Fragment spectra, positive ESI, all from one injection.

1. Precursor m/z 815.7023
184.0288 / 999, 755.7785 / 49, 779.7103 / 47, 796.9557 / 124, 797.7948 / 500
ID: Tentative composition C47H96N2O6P+. A better scan would help confirm this. (p = 0.85). tR 24.8 min.
Annotated peaks: 184.0288 = C8H9O3P+•

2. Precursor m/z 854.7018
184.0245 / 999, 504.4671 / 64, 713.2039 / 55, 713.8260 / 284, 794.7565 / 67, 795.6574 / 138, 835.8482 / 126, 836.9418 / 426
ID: Tentative composition C50H97NO7P+. tR 24.8 min.

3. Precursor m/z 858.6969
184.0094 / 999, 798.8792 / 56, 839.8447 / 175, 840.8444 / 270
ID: Tentative composition C49H97NO8P+. A better scan would help confirm this. tR 24.8 min.

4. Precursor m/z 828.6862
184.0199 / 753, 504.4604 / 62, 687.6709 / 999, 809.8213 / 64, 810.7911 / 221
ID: Tentative composition C48H95NO7P+. (p = 0.77). tR 24.8 min.
Annotated peaks: 687.6709 = C46H87O3+

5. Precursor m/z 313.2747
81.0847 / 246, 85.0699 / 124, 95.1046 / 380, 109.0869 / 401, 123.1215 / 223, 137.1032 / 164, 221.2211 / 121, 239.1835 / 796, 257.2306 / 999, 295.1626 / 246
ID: The ion is C19H37O3+. A better scan would help confirm this. Some main peaks are unassigned, so the spectrum may be mixed. tR 24.9 min.

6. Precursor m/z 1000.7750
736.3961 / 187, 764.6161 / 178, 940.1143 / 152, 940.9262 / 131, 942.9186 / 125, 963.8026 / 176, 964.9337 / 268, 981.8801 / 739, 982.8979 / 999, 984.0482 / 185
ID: Tentative composition C60H107NO8P+. A better scan would help confirm this. Some main peaks are unassigned, so the spectrum may be mixed. tR 24.9 min.

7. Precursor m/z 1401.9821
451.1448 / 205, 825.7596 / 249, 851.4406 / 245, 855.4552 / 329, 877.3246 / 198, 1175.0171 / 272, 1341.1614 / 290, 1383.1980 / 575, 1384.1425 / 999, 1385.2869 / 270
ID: Tentative composition C77H143O17P2+. Another ion of the same compound would help confirm this. Some main peaks are unassigned, so the spectrum may be mixed. tR 24.9 min.

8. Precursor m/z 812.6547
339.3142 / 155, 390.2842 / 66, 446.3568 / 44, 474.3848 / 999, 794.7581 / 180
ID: Likely formula C47H90NO7P ([M+H]+, ion C47H91NO7P+). Class: Glycerophospholipids. A better scan would help confirm this. (p = 0.92). tR 24.9 min.

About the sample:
Source: Homo sapiens
Mass spectrometer: LTQ Orbitrap Velos
Treatment: mock infection
Material: cells
Time: 24 h
Strain: HEK293T-ACE2
Data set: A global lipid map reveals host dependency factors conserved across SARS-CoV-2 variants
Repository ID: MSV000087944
